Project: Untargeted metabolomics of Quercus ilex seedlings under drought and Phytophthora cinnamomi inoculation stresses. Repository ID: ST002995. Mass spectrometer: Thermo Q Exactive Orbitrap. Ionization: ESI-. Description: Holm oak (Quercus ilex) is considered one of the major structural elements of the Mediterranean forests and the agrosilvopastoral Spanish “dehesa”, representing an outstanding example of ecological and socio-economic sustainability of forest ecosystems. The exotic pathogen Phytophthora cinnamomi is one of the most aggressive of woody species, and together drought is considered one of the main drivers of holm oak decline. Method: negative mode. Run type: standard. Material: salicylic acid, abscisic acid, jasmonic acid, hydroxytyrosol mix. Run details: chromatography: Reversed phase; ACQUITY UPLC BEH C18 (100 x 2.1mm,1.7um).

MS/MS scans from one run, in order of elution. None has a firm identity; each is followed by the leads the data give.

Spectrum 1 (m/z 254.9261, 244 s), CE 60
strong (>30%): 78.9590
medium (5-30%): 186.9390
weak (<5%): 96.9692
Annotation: Likely inorganic or metal-containing ion.

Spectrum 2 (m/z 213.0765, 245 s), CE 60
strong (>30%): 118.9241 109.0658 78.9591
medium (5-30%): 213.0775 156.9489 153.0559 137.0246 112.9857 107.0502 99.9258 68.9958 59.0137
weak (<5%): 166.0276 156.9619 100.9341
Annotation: Best ion formula, uncertain: C10H13O5-. Some main peaks are unassigned, so the spectrum may be mixed.

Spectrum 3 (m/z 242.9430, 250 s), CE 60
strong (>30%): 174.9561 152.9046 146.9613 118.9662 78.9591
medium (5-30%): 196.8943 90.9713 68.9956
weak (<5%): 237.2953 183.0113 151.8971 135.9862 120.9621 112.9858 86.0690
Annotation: Likely inorganic or metal-containing ion.

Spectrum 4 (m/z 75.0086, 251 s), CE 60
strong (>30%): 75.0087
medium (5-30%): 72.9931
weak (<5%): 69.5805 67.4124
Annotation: The ion is C2H3O3-. Possibly formed in the source.

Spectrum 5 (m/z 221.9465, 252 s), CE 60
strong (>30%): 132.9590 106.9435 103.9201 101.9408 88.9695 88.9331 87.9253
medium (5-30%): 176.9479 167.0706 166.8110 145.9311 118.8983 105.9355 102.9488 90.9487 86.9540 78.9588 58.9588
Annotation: Likely inorganic or metal-containing ion.

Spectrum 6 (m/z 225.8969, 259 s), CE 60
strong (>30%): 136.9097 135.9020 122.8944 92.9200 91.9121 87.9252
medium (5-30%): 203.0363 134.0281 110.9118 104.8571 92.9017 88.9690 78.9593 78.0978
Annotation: Likely inorganic or metal-containing ion.

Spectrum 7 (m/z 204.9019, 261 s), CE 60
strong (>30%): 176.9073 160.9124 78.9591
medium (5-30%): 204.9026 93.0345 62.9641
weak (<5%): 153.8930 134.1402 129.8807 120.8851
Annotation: Likely inorganic or metal-containing ion.

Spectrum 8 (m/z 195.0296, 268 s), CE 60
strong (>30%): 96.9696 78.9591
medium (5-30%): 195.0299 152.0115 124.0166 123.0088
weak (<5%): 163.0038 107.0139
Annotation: The ion is C9H7O5-. Some main peaks are unassigned, so the spectrum may be mixed. The spectrum may be mixed.
